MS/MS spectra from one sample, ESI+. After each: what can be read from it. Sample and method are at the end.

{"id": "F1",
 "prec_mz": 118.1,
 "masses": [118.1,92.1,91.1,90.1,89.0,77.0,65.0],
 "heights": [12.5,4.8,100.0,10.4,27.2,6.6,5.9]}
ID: Best ion formula, uncertain: C5H12NS+. Retention 1.3 min.

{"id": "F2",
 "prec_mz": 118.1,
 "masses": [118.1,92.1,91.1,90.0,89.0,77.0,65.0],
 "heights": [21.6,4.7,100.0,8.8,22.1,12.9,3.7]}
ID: Best ion formula, uncertain: C5H12NS+. This scan alone may not settle the call. Retention 1.2 min.

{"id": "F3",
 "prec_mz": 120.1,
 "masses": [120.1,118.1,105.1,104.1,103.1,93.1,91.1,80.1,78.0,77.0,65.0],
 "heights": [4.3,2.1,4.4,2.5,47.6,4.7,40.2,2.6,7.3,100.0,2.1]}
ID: Ion formula C5H14NS+; adduct and structure open. This scan alone may not settle the call. Retention 2.1 min.

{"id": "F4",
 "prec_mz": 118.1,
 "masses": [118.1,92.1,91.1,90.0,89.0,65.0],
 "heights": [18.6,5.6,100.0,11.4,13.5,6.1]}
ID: Best ion formula, uncertain: C5H12NS+. This scan alone may not settle the call. Retention 1.3 min.

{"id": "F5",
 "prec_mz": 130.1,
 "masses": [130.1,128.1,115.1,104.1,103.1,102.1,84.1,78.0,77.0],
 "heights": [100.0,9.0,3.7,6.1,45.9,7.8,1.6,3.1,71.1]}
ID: Best ion formula, uncertain: C6H12NS+. This scan alone may not settle the call. Retention 1.5 min.

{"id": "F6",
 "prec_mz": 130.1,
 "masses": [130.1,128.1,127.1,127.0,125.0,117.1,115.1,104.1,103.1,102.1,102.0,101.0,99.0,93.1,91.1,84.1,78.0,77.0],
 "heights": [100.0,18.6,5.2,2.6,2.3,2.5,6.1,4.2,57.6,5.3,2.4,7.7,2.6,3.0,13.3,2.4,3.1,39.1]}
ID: Best ion formula, uncertain: C6H12NS+. This scan alone may not settle the call. Retention 1.6 min.

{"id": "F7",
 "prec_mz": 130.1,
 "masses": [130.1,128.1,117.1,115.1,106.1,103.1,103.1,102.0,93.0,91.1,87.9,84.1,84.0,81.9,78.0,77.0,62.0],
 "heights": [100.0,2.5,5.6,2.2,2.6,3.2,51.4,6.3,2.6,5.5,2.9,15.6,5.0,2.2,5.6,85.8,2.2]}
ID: Best ion formula, uncertain: C6H12NS+. This scan alone may not settle the call. Retention 1.4 min.

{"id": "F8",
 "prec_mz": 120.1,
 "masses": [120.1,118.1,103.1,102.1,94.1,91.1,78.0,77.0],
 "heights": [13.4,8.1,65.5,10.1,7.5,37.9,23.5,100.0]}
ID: Ion formula C5H14NS+; adduct and structure open. Retention 2.1 min.

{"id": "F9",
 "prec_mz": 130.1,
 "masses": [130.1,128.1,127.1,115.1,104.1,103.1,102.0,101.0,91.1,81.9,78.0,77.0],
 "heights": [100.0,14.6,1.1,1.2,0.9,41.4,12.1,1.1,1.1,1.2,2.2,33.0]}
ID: Best ion formula, uncertain: C6H12NS+. This scan alone may not settle the call. Retention 1.6 min.

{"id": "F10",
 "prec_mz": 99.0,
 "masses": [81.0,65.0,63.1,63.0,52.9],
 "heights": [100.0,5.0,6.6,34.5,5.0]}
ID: Reads as inorganic or metal-containing ion. This scan alone may not settle the call. Retention 2.3 min.

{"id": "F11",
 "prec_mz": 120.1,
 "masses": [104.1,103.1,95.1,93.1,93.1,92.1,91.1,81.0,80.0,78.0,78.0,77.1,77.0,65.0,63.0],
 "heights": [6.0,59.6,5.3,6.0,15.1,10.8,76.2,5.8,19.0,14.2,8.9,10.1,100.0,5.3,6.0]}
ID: Best ion formula, uncertain: C5H14NS+. The call may need more than this one scan. Retention 1.2 min.

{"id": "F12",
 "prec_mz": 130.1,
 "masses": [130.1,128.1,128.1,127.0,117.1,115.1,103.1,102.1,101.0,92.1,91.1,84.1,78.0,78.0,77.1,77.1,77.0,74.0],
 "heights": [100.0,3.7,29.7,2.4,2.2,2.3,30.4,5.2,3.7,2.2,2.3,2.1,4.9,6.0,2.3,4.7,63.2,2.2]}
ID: Best ion formula, uncertain: C6H12NS+. This scan alone may not settle the call. Retention 1.4 min.

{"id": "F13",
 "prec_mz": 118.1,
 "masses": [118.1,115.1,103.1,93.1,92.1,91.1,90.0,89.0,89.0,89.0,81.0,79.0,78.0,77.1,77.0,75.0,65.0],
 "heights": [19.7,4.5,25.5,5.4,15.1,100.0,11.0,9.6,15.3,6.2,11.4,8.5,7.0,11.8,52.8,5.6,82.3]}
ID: Best ion formula, uncertain: C5H12NS+. This scan alone may not settle the call. Retention 1.3 min.

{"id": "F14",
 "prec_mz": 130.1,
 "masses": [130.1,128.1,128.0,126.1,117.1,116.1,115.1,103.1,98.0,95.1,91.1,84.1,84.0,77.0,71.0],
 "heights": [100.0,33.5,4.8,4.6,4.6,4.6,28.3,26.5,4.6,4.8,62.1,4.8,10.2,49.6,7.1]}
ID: Best ion formula, uncertain: C6H12NS+. Retention 1.6 min.

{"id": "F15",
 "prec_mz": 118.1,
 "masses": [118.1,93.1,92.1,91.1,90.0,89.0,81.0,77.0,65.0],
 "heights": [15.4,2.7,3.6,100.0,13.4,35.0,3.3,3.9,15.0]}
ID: Best ion formula, uncertain: C5H12NS+. This scan alone may not settle the call. Retention 1.3 min.

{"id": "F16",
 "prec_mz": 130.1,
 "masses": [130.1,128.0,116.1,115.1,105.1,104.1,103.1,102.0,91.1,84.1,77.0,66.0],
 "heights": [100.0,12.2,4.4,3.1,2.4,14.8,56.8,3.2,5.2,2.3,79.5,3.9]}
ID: Best ion formula, uncertain: C6H12NS+. This scan alone may not settle the call. Retention 1.4 min.

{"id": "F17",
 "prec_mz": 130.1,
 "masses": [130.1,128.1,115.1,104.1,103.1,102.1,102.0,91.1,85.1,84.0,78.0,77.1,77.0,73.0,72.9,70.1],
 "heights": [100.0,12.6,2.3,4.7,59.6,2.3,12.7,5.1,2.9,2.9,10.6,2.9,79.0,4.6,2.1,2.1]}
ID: Best ion formula, uncertain: C6H12NS+. This scan alone may not settle the call. Retention 1.5 min.

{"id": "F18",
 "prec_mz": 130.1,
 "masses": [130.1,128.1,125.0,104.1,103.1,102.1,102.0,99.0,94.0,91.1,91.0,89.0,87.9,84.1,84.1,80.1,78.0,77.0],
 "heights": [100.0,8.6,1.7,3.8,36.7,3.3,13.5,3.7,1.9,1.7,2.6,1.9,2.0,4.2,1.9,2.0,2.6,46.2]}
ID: Best ion formula, uncertain: C6H12NS+. This scan alone may not settle the call. Retention 1.5 min.

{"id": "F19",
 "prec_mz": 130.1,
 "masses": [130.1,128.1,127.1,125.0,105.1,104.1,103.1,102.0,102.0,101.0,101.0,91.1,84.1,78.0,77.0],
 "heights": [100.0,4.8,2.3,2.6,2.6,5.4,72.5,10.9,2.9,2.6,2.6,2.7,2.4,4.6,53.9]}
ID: Best ion formula, uncertain: C6H12NS+. This scan alone may not settle the call. Retention 1.5 min.

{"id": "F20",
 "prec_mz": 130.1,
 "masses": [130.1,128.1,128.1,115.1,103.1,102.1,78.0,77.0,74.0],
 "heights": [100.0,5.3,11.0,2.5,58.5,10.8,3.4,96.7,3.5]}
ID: Best ion formula, uncertain: C6H12NS+. This scan alone may not settle the call. Retention 1.5 min.

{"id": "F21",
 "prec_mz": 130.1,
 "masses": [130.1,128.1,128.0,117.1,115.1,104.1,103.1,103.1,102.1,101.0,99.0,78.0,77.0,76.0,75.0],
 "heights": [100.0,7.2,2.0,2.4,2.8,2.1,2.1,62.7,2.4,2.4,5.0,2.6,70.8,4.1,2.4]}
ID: Best ion formula, uncertain: C6H12NS+. This scan alone may not settle the call. Retention 1.5 min.

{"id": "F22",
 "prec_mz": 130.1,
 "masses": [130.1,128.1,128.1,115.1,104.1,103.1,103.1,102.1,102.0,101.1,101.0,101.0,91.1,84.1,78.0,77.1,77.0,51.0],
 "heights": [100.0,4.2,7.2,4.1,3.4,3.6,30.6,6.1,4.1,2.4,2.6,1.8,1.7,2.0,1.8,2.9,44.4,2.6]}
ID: Best ion formula, uncertain: C6H12NS+. This scan alone may not settle the call. Retention 1.5 min.

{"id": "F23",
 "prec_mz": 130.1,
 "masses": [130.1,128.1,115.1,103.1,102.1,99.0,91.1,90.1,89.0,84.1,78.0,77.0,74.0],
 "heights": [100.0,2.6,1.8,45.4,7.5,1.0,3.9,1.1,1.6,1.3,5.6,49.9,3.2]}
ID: Best ion formula, uncertain: C6H12NS+. This scan alone may not settle the call. Retention 1.6 min.

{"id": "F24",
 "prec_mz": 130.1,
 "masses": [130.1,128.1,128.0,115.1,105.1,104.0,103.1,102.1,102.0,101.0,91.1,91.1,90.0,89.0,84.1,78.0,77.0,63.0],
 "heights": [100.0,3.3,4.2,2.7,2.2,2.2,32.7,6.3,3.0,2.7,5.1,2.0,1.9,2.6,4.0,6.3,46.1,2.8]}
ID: Best ion formula, uncertain: C6H12NS+. This scan alone may not settle the call. Retention 1.4 min.

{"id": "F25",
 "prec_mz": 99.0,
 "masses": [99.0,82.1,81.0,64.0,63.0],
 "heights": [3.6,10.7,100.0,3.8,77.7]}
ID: Reads as inorganic or metal-containing ion. This scan alone may not settle the call. Retention 2.0 min.
